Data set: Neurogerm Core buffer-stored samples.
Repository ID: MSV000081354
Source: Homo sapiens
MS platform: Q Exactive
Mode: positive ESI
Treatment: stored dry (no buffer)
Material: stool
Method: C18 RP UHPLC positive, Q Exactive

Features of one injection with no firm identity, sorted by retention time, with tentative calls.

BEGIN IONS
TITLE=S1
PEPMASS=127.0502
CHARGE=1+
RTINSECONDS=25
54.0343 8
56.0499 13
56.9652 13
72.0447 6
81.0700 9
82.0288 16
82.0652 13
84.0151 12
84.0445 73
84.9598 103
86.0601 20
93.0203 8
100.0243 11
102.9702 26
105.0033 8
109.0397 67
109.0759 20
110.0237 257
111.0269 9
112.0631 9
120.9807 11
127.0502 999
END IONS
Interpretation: Likely Thymine, Cc1cnc(O)nc1O (C5H6N2O2, [M+H]+). Likely class: Diazines.
Candidates for C5H6N2O2 [M+H]+, with the chance of each: Thymine, Cc1cnc(O)nc1O: 0.86; not listed: 0.14
Peak formulas, by exact mass: 127.0502 C5H7N2O2+ precursor; 110.0237 C5H4NO2+ (loss of NH3); 109.0397 C5H5N2O+ (loss of H2O); 84.0445 C4H6NO+ (loss of HNCO); 82.0288 C4H4NO+ (loss of CH3NO); 56.0499 C3H6N+ (loss of C2HNO2)

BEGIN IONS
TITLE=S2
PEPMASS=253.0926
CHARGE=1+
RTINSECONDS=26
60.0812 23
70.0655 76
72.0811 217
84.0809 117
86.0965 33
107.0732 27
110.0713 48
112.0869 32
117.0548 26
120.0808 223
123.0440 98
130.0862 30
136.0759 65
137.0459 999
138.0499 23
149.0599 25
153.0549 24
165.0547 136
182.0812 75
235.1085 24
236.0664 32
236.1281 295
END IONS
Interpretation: Likely Deoxyinosine, O=c1[nH]cnc2c1ncn2C1CC(O)C(CO)O1 (C10H12N4O4, [M+H]+). Likely class: Purine nucleosides.
Candidates for C10H12N4O4 [M+H]+, with the chance of each: Deoxyinosine, O=c1[nH]cnc2c1ncn2C1CC(O)C(CO)O1: 0.72; not listed: 0.28
Peak formulas, by exact mass: 182.0812 C9H12NO3+ (loss of CHN3O); 137.0459 C5H5N4O+ (piece *n1cnc2c(=O)[nH]cnc21); 136.0759 C8H10NO+; 123.0440 C7H7O2+; 120.0808 C8H10N+; 110.0713 C5H8N3+; 84.0809 C5H10N+; 72.0811 C4H10N+; 70.0655 C4H8N+

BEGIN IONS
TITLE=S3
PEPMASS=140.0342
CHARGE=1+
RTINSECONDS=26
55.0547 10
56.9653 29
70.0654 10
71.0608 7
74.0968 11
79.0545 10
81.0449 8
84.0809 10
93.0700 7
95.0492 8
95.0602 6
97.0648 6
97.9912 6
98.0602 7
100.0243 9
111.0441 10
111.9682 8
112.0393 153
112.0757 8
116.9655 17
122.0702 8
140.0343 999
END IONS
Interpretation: Likely formula C6H5NO3 ([M+H]+, ion C6H6NO3+).
Peak formulas, by exact mass: 140.0343 C6H6NO3+ precursor; 112.0393 C5H6NO2+ (loss of CO)

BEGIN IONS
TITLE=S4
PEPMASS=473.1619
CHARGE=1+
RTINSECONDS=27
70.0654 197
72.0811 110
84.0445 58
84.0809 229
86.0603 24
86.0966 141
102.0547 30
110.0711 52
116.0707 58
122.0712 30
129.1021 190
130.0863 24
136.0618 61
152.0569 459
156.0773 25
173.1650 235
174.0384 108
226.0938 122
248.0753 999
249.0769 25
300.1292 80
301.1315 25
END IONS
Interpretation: By mass alone: 173.1650 C9H21N2O+, 136.0618 C5H6N5+, 129.1021 C6H13N2O+, 116.0707 C5H10NO2+, 110.0711 C5H8N3+, 86.0966 C5H12N+, 84.0809 C5H10N+, 84.0445 C4H6NO+, 72.0811 C4H10N+, 70.0654 C4H8N+. Tentative formulas, best first: C17H25N6O10+ (98% of fragment height). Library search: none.

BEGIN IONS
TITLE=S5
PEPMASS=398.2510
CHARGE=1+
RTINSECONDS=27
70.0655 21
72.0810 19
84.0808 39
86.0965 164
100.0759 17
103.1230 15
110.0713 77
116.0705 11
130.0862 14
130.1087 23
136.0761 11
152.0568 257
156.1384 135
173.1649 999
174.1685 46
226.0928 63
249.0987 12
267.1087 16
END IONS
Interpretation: By mass alone: 173.1649 C9H21N2O+, 156.1384 C9H18NO+, 110.0713 C5H8N3+, 86.0965 C5H12N+. No formula scored well. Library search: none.

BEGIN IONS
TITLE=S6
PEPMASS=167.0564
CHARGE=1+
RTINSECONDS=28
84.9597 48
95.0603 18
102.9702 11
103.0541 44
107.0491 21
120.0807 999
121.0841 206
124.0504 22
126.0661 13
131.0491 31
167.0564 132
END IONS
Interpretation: Best ion formula, uncertain: C6H7N4O2+. The call may need more than this one scan. Much of the strong signal is not assigned to this ion.

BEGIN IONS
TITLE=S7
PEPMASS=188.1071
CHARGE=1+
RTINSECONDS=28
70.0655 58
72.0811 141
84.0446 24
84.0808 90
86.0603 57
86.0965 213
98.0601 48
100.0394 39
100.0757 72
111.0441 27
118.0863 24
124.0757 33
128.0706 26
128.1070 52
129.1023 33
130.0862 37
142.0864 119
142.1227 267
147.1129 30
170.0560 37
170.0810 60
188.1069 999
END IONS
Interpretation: By mass alone: 84.0446 C4H6NO+, 70.0655 C4H8N+. No formula scored well. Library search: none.

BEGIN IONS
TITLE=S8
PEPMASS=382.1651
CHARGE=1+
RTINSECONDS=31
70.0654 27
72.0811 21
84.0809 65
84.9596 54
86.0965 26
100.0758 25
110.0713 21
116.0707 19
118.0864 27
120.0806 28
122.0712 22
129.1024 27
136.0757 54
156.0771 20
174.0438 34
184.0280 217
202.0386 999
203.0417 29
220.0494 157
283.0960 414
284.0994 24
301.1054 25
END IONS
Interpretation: By mass alone: 136.0757 C8H10NO+, 84.0809 C5H10N+. No formula scored well. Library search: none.

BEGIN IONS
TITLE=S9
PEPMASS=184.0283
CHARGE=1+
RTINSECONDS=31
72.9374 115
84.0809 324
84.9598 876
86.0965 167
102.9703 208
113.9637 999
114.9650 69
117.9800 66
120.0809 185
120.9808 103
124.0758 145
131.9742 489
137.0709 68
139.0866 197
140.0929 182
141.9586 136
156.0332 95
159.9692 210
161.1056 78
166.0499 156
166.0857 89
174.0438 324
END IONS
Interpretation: Likely inorganic or metal-containing ion.

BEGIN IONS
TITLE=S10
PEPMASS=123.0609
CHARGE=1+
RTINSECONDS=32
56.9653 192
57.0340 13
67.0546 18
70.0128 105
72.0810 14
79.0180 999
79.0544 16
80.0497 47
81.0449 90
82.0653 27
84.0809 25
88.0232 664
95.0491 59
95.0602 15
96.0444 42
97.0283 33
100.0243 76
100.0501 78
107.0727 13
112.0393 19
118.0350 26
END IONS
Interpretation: Mass differences fit H2O + NH3 to 88.0232. No formula scored well. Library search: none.

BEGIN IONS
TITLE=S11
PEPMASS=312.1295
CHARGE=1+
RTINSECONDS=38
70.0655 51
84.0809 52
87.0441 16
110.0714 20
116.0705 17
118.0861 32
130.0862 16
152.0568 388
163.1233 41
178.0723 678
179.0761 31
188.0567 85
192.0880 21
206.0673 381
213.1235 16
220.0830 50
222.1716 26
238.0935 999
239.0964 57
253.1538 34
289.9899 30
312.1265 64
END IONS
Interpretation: Likely formula C12H17N5O5 ([M+H]+, ion C12H18N5O5+). Likely class: Imidazopyrimidines.
Peak formulas, by exact mass: 312.1265 C12H18N5O5+ precursor; 238.0935 C9H12N5O3+ (loss of C3H6O2); 220.0830 C9H10N5O2+ (loss of C3H8O3); 206.0673 C8H8N5O2+; 178.0723 C7H8N5O+; 163.1233 C10H15N2+; 152.0568 C5H6N5O+; 84.0809 C5H10N+; 70.0655 C4H8N+

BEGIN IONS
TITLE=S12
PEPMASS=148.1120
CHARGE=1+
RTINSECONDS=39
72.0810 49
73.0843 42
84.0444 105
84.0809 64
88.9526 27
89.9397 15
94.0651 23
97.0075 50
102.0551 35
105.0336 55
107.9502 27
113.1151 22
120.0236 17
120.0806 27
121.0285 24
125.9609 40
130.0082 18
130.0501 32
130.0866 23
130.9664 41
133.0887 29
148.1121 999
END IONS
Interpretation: Best ion formula, uncertain: C10H14N+. A better scan would help confirm this.

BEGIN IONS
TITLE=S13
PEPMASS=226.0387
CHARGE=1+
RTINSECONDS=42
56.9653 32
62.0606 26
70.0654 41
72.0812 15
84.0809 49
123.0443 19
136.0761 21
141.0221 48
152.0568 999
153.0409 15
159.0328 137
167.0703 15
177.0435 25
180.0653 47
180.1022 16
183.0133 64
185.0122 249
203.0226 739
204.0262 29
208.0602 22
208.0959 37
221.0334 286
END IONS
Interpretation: Likely calcium adduct ion: CaC8H12NO4+. A better scan would help confirm this.

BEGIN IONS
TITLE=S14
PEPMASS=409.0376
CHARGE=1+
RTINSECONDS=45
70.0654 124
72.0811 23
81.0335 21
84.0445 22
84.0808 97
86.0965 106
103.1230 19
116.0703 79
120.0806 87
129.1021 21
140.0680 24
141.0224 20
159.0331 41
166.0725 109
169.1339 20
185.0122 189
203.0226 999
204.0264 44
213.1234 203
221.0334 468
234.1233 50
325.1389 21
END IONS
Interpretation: By mass alone: 120.0806 C8H10N+, 116.0703 C5H10NO2+, 86.0965 C5H12N+, 84.0808 C5H10N+, 70.0654 C4H8N+. No formula scored well. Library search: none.

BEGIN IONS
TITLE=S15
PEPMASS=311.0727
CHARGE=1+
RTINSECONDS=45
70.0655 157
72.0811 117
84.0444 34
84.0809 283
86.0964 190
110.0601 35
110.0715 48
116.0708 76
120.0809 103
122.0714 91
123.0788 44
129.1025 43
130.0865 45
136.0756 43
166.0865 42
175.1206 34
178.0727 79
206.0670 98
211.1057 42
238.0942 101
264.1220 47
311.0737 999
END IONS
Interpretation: By mass alone: 110.0601 C6H8NO+, 86.0964 C5H12N+, 84.0809 C5H10N+, 84.0444 C4H6NO+, 72.0811 C4H10N+, 70.0655 C4H8N+. No formula scored well. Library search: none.
